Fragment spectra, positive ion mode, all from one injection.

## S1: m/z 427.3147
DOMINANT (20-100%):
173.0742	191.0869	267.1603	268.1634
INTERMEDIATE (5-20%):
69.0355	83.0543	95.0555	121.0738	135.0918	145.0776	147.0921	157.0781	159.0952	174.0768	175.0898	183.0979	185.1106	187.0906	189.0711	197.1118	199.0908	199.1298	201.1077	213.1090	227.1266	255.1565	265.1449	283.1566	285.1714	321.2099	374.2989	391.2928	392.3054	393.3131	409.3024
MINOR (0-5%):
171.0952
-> Mass differences fit H2O to 409.3024, 2 H2O to 391.2928. By mass alone: 147.0921 C9H11N2+, 135.0918 C8H11N2+. RT 5.8 min.

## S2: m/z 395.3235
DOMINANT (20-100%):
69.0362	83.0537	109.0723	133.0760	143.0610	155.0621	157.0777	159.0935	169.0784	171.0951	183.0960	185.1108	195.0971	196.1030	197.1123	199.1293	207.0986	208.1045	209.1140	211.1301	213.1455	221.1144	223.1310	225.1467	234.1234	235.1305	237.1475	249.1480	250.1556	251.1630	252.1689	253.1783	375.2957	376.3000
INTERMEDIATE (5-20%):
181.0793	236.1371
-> By mass alone: 133.0760 C8H9N2+. RT 5.9 min.

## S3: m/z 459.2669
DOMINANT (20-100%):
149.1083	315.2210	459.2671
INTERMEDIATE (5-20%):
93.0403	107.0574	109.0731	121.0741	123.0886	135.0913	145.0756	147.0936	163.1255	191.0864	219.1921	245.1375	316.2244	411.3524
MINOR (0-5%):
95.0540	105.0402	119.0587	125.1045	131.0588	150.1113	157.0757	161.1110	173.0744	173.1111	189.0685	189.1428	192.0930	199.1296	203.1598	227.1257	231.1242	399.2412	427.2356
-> By mass alone: 157.0757 C10H9N2+, 145.0756 C9H9N2+, 135.0913 C8H11N2+. RT 5.9 min.

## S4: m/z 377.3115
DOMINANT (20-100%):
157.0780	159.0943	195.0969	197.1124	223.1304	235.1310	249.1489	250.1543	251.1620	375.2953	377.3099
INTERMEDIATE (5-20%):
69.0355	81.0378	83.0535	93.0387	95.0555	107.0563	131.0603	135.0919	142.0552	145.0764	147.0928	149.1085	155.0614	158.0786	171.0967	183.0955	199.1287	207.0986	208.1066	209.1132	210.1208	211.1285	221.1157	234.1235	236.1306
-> By mass alone: 145.0764 C9H9N2+, 135.0919 C8H11N2+, 131.0603 C8H7N2+. RT 5.9 min.

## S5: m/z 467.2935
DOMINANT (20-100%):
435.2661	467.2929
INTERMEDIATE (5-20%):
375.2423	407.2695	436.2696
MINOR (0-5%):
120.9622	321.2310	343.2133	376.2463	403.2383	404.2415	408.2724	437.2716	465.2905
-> Mass differences fit CH4O to 435.2661, C2H4O2 to 407.2695. RT 6.0 min.

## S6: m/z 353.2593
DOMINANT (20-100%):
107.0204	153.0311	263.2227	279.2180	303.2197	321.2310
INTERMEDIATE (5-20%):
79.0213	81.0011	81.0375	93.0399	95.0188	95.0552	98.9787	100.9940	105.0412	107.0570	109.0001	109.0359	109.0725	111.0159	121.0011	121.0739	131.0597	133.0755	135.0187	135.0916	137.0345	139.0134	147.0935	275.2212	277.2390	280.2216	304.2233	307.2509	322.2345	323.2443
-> Mass differences fit CH4O to 321.2310. By mass alone: 139.0134 C5H3N2O3+, 135.0916 C8H11N2+, 133.0755 C8H9N2+, 131.0597 C8H7N2+. RT 6.0 min.

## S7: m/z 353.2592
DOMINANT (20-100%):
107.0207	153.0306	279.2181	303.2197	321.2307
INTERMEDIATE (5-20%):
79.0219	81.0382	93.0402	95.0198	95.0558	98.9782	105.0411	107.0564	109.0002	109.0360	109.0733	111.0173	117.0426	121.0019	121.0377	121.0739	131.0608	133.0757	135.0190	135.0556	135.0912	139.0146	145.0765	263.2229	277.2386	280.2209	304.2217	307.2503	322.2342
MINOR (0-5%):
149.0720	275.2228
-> By mass alone: 145.0765 C9H9N2+, 135.0912 C8H11N2+, 133.0757 C8H9N2+, 131.0608 C8H7N2+. RT 6.0 min.

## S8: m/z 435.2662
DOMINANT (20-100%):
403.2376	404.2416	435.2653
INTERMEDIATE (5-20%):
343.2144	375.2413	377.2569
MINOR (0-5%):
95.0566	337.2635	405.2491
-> Ranked ion formulas (unconfirmed): C27H35N2O3+, score 0.15. Mass differences fit CH4O to 403.2376. RT 6.0 min.

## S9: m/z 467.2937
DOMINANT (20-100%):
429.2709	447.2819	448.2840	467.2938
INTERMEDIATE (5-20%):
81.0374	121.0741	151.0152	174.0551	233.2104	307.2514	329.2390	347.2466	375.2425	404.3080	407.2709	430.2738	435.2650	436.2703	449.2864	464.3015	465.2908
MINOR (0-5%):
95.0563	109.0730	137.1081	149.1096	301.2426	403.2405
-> Mass differences fit CH4O to 435.2650, C2H4O2 to 407.2709. RT 6.0 min.

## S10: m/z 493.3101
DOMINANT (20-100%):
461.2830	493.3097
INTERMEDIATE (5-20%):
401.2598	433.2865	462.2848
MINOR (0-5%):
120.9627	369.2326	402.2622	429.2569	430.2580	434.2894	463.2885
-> Mass differences fit CH4O to 461.2830, C2H4O2 to 433.2865. RT 6.1 min.

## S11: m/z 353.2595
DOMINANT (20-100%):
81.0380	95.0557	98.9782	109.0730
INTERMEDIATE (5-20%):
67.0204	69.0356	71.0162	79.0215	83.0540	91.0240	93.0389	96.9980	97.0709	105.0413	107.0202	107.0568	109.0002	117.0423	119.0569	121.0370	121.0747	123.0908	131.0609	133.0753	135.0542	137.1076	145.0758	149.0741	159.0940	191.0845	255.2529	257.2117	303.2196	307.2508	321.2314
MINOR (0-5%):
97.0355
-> By mass alone: 145.0758 C9H9N2+, 137.1076 C8H13N2+, 133.0753 C8H9N2+, 131.0609 C8H7N2+, 123.0908 C7H11N2+. RT 6.1 min.

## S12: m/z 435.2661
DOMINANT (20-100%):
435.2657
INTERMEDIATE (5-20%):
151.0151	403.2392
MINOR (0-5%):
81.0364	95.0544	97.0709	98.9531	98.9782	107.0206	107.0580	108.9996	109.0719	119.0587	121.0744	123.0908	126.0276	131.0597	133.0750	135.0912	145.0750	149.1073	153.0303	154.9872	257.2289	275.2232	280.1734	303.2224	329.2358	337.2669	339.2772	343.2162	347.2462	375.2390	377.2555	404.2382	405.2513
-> Mass differences fit CH4O to 403.2392. By mass alone: 149.1073 C9H13N2+, 135.0912 C8H11N2+, 131.0597 C8H7N2+, 123.0908 C7H11N2+. RT 6.1 min.

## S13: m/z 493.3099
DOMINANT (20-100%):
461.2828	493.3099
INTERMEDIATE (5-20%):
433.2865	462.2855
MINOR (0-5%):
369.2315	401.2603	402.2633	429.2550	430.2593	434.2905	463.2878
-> Mass differences fit CH4O to 461.2828, C2H4O2 to 433.2865. RT 6.1 min.

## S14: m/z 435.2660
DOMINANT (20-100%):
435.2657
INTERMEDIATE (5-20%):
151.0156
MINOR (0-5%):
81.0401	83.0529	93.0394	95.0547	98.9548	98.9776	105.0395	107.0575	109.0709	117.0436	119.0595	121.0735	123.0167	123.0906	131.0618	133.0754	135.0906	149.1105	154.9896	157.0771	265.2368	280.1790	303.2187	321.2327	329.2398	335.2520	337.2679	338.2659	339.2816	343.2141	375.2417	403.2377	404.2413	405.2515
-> Mass differences fit CH4O to 403.2377. By mass alone: 133.0754 C8H9N2+. RT 6.1 min.

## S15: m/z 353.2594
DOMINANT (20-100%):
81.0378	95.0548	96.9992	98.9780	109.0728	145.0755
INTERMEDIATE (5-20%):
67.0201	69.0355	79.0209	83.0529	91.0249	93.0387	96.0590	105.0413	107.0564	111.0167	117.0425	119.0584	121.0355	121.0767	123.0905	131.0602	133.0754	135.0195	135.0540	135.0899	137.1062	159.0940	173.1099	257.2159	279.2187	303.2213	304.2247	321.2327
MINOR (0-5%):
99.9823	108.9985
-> Mass differences fit CH4O to 321.2327. By mass alone: 145.0755 C9H9N2+, 133.0754 C8H9N2+, 131.0602 C8H7N2+. RT 6.1 min.

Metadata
Organism or sample type: Amanita pantherinoides
Acquired on: impact HD
This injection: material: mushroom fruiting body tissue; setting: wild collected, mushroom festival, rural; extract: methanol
Data set: Mount Pisgah Mushrooms 2019 Samples
Tags: Mushrooms, Mount Pisgah
Repository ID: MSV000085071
